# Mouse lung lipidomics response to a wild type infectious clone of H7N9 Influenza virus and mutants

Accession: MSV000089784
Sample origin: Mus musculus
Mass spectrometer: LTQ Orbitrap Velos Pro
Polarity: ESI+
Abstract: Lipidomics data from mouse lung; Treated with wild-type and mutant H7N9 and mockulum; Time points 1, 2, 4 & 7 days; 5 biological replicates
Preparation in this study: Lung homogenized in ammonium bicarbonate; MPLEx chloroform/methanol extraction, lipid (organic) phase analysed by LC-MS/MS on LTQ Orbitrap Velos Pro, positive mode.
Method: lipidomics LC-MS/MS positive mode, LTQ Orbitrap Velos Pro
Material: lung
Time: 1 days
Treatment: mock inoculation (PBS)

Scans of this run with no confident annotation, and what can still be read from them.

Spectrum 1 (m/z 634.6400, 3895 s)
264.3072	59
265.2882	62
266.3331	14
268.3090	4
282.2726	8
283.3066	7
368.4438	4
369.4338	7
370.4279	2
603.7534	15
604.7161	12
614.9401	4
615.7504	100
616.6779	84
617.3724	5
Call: Reads as inorganic or metal-containing ion.

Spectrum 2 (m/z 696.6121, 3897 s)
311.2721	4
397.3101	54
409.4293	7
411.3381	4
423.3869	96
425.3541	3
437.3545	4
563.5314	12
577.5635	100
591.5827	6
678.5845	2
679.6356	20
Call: The ion is C42H82NO6+. A better scan would help confirm this.

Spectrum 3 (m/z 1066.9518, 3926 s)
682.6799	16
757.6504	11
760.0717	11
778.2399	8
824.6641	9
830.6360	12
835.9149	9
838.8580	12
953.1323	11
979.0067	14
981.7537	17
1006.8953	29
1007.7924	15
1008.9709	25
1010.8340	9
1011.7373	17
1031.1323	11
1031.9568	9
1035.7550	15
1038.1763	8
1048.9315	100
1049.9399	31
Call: The ion is C72H124NO4+. This ion alone may not settle the call.

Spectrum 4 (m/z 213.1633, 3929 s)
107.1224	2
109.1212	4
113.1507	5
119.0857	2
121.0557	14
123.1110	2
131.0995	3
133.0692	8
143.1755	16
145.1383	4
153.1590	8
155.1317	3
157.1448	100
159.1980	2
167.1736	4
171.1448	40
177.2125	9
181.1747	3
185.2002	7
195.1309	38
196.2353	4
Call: The ion is C16H21+. A better scan would help confirm this. Some main peaks are unassigned, so the spectrum may be mixed.

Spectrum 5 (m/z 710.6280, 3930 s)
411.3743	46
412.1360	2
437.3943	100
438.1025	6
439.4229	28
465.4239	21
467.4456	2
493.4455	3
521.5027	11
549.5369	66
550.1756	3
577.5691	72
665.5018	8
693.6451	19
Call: Best ion formula, uncertain: C43H84NO6+. A better scan would help confirm this.

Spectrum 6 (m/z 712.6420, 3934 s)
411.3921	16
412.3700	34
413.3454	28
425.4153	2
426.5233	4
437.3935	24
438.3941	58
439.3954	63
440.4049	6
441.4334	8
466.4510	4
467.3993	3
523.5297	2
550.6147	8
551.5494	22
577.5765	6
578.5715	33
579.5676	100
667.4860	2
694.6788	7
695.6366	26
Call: Best ion formula, uncertain: C43H86NO6+. A better scan would help confirm this.

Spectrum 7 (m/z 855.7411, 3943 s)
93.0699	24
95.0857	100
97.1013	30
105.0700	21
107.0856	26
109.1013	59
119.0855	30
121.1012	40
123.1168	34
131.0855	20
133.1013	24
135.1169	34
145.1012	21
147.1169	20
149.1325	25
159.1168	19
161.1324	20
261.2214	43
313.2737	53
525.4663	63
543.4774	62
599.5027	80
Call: Ion C55H99O6+, likely [M+H]+ of C55H98O6; structure open. Likely class: Glycerolipids.
Assigned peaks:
  93.0699: C7H9+
  95.0857: C7H11+
  97.1013: C7H13+
  105.0700: C8H9+
  107.0856: C8H11+
  109.1013: C8H13+
  119.0855: C9H11+
  121.1012: C9H13+
  123.1168: C9H15+
  131.0855: C10H11+
  133.1013: C10H13+
  135.1169: C10H15+
  145.1012: C11H13+
  147.1169: C11H15+
  149.1325: C11H17+
  159.1168: C12H15+
  161.1324: C12H17+
  261.2214: C18H29O+
  313.2737: C19H37O3+
  525.4663: C36H61O2+
  543.4774: C36H63O3+
  599.5027: C39H67O4+

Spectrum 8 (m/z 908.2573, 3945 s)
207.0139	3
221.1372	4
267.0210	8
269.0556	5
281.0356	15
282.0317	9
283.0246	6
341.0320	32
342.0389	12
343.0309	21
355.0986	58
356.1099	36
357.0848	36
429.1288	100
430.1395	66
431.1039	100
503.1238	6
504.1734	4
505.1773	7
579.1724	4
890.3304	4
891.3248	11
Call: Reads as siloxane background ion. A better scan would help confirm this.

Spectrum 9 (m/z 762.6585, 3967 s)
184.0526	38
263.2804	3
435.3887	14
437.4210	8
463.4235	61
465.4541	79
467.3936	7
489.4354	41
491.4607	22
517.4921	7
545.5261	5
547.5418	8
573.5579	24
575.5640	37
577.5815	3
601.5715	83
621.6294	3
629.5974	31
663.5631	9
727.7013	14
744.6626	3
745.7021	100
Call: The ion is C47H88NO6+. A better scan would help confirm this.

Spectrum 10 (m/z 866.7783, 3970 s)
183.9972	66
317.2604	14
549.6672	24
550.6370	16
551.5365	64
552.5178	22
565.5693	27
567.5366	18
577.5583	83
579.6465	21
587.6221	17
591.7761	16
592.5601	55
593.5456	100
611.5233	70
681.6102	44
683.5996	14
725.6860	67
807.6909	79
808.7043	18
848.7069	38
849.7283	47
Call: Best ion formula, uncertain: C53H104NO7+. This ion alone may not settle the call.

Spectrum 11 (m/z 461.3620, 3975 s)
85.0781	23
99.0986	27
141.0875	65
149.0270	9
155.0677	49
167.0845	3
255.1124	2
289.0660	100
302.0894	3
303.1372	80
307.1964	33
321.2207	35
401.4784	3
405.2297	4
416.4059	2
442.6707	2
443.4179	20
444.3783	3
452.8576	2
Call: The ion is C29H49O4+. A better scan would help confirm this. Some main peaks are unassigned, so the spectrum may be mixed.

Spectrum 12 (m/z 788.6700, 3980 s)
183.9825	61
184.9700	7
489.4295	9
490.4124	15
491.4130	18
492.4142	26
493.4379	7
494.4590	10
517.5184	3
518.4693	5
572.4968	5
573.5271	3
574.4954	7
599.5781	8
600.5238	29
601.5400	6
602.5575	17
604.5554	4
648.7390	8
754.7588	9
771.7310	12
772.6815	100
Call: Best ion formula, uncertain: C47H91NNaO6+. This ion alone may not settle the call.

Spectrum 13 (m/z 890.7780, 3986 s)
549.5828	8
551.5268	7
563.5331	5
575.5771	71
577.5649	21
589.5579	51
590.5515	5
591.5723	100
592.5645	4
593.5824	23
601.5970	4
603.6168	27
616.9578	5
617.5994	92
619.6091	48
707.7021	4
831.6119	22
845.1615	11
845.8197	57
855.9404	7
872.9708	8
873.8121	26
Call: The ion is C55H104NO7+. A better scan would help confirm this.

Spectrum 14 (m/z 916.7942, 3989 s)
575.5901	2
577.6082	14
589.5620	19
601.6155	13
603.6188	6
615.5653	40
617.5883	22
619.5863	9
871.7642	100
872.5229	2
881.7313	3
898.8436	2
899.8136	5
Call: The ion is C57H106NO7+. Likely class: Glycerolipids. A better scan would help confirm this.
Assigned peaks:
  617.5883: C41H77O3+
  871.7642: C55H101NO6+•

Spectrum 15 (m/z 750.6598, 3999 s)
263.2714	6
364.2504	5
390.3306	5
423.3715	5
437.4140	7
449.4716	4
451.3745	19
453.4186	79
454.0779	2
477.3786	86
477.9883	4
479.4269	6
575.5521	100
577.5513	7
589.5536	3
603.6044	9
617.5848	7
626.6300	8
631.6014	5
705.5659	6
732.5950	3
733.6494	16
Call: The ion is C46H88NO6+. A better scan would help confirm this.

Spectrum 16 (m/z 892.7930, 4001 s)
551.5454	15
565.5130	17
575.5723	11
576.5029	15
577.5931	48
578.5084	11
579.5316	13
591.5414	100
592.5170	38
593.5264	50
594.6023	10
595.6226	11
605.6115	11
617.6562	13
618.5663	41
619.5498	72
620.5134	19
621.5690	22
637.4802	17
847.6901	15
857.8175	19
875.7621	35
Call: Best ion formula, uncertain: C55H106NO7+. This ion alone may not settle the call.

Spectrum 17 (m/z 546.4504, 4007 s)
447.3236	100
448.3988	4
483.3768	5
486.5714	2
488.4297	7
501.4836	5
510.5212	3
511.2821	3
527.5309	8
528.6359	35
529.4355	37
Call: Best ion formula, uncertain: C34H60NO4+. A better scan would help confirm this. Some main peaks are unassigned, so the spectrum may be mixed.

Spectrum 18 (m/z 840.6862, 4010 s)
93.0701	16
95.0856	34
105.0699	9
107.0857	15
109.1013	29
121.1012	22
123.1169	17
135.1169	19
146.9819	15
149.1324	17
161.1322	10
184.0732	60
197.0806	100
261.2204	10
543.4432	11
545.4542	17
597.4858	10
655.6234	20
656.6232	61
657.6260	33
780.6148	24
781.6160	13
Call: Mass differences fit C3H9N to 781.6160. Fragments with one fitting formula: 161.1322 C12H17+, 149.1324 C11H17+, 135.1169 C10H15+, 123.1169 C9H15+, 121.1012 C9H13+, 109.1013 C8H13+, 107.0857 C8H11+, 105.0699 C8H9+, 95.0856 C7H11+, 93.0701 C7H9+.

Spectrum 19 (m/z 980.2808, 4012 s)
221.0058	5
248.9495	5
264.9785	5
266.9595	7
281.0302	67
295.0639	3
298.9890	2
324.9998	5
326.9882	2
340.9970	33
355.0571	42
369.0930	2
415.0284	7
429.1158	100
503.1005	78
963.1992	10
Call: Reads as siloxane background ion. A better scan would help confirm this.

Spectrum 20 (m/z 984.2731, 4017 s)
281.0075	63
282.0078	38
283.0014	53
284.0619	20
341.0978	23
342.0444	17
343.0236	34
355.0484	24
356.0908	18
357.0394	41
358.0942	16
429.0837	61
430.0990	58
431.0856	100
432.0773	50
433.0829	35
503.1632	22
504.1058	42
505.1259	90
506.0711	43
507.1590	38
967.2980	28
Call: Reads as siloxane background ion. A better scan would help confirm this.

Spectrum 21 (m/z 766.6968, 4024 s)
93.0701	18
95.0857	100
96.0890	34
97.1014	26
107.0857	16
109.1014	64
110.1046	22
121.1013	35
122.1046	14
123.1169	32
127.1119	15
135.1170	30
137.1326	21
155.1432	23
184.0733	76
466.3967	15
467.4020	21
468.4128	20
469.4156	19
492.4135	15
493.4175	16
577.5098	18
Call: Fragments with one fitting formula: 155.1432 C10H19O+, 137.1326 C10H17+, 135.1170 C10H15+, 127.1119 C8H15O+, 123.1169 C9H15+, 121.1013 C9H13+, 109.1014 C8H13+, 107.0857 C8H11+, 97.1014 C7H13+, 95.0857 C7H11+, 93.0701 C7H9+.

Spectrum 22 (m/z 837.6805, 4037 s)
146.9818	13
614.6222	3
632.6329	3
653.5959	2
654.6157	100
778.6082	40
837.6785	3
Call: Likely the lipid SM 42:1;O2 (C47H95N2O6P, [M+Na]+).
Assigned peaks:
  146.9818: C2H5NaO4P+
  778.6082: C44H86NNaO6P+
  837.6785: C47H95N2NaO6P+ (precursor)
